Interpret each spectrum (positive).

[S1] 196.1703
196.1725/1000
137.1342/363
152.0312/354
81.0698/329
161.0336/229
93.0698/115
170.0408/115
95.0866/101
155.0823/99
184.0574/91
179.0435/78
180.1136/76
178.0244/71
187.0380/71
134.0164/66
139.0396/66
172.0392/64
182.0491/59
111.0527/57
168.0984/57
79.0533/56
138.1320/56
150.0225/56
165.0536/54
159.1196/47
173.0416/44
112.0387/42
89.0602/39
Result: Low-mass fragments fit 93.0698 C7H9+, 81.0698 C6H9+. RT = 4.7 min

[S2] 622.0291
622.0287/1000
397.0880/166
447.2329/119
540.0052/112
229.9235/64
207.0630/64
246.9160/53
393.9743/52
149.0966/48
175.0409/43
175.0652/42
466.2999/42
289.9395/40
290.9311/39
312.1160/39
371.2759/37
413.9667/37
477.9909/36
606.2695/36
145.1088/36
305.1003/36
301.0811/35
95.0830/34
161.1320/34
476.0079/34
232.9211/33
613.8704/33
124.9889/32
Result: Low-mass fragments fit 161.1320 C12H17+, 149.0966 C10H13O+, 145.1088 C5H13N4O+. RT = 4.7 min

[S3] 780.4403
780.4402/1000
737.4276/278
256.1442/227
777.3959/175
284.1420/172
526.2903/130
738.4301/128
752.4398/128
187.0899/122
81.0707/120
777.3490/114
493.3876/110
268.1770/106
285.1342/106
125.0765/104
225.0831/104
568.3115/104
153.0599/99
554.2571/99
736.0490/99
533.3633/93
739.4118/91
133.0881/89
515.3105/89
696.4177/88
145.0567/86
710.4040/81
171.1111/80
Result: The ion is C39H58N9O8+. Class: Carboxylic acids and derivatives. This scan alone may not settle the call. RT = 4.8 min.
Peaks:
  81.0707 = C6H9+
  225.0831 = C5H13N4O6+
  256.1442 = C15H18N3O+
  268.1770 = C12H22N5O2+
  696.4177 = C35H54N9O6+ (loss of C4H4O2)
  739.4118 = C37H55N8O8+ (loss of C2H3N)
  780.4402 = precursor

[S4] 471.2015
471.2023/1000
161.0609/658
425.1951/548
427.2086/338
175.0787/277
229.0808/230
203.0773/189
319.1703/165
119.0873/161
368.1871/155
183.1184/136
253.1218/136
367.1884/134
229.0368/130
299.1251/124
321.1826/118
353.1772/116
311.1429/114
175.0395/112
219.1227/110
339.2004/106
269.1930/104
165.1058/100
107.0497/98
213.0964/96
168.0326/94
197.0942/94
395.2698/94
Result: The ion is C26H31O8+. RT = 4.8 min

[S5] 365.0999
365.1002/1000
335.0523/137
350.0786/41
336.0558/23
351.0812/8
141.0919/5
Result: [M+Na]+ of C19H18O6; a weak lead is 6-Demethoxytangeretin, COc1ccc(-c2cc(=O)c3c(OC)cc(OC)c(OC)c3o2)cc1 or something close to it. Class: Flavonoids. RT = 5.3 min.
Possible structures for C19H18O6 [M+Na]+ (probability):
  0.30 Scutellarein tetramethyl ether, COc1ccc(-c2cc(=O)c3c(OC)c(OC)c(OC)cc3o2)cc1
  0.07 6-Demethoxytangeretin, COc1ccc(-c2cc(=O)c3c(OC)cc(OC)c(OC)c3o2)cc1
  0.63 something else
Peaks:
  335.0523 = C17H12NaO6+ (loss of C2H6)
  365.1002 = precursor

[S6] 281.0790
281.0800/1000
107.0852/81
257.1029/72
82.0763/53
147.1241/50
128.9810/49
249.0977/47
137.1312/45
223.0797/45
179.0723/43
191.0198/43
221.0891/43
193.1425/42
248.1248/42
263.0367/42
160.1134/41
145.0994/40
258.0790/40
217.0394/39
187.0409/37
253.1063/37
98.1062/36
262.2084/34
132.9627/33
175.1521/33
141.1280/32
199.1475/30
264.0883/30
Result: Best ion formula, uncertain: C15H14NaO4+. This scan alone may not settle the call. RT = 4.7 min

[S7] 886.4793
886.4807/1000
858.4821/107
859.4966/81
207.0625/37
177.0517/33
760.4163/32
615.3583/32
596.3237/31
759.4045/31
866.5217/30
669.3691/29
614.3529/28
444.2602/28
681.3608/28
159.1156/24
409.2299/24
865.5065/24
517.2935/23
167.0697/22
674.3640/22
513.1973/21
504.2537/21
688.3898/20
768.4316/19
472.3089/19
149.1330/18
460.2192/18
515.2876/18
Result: Losses from the precursor: CO to 858.4821. Low-mass fragments fit 149.1330 C11H17+. RT = 4.8 min

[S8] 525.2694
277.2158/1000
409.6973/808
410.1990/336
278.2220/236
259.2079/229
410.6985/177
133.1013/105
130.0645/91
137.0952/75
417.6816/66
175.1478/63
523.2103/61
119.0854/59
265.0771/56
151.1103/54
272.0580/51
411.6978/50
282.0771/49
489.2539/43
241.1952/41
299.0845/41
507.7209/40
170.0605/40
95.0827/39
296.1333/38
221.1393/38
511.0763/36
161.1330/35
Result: Best ion formula, uncertain: C27H41O10+. This scan alone may not settle the call. RT = 4.7 min

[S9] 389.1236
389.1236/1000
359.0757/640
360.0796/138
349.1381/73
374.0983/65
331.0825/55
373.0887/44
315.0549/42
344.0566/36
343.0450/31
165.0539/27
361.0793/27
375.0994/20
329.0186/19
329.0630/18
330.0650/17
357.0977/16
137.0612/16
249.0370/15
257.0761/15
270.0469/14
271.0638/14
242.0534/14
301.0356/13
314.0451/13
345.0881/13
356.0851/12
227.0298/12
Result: Ion C20H21O8+, likely [M+H]+ of C20H20O8; structure open. This scan alone may not settle the call. RT = 5.0 min.
Peaks:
  165.0539 = C9H9O3+
  331.0825 = C17H15O7+ (loss of C3H6O)
  359.0757 = C18H15O8+ (loss of C2H6)
  389.1236 = precursor

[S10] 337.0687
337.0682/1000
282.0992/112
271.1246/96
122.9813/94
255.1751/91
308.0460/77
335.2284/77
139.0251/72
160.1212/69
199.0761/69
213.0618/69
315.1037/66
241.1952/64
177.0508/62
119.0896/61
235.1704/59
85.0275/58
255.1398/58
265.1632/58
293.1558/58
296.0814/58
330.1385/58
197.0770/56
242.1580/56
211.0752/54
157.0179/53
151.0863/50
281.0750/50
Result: Best ion formula, uncertain: C17H14NaO6+. RT = 4.8 min

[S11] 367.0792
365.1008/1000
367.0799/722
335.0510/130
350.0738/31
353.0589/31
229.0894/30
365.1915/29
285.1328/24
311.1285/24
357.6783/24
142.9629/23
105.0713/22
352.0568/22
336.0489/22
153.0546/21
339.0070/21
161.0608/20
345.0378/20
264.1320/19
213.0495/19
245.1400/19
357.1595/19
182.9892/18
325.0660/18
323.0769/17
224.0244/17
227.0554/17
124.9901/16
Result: Best ion formula, uncertain: C18H16NaO7+. This scan alone may not settle the call. Much of the strong signal is not assigned to this ion. RT = 4.9 min

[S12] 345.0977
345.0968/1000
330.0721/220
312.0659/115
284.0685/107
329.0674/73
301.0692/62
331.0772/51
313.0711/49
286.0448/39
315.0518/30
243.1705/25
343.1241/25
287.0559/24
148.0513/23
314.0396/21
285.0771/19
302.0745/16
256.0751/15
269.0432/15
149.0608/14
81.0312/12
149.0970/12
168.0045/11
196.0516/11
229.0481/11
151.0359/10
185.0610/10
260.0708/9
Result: The ion is C18H17O7+. This scan alone may not settle the call. RT = 5.0 min

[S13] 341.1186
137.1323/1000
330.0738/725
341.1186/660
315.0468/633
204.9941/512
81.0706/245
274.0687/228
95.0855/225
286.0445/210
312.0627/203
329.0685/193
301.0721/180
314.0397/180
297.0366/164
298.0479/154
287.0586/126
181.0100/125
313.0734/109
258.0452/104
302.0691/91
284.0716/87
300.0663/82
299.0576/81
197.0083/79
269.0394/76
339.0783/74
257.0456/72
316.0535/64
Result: Best ion formula, uncertain: C17H23Cl2N2O+. Much of the strong signal is not assigned to this ion. RT = 5.1 min

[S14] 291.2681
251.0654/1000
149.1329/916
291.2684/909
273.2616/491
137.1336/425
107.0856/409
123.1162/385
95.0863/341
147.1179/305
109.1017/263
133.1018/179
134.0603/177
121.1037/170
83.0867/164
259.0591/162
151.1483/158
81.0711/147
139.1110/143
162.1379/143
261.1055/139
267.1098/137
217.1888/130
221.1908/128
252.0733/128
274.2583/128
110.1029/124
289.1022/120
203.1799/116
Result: The ion is C20H35O+. RT = 5.2 min

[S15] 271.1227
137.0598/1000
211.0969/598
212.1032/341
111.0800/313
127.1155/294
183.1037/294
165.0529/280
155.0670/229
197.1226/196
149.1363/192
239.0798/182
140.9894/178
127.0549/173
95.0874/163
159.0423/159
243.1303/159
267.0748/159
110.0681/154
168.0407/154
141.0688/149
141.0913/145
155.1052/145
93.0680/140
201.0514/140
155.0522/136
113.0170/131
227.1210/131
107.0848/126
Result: Losses from the precursor: C2H2O3 to 197.1226. Low-mass fragments fit 141.0913 C8H13O2+, 127.0549 C10H7+. RT = 4.7 min

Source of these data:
Organism or sample type: Citrus sinensis
Instrument: maXis 4G
Preparation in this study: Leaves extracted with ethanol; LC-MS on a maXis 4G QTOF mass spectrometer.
Sample metadata: extract: ethanol; material: leaf; method: maXis 4G LC-MS
Dataset: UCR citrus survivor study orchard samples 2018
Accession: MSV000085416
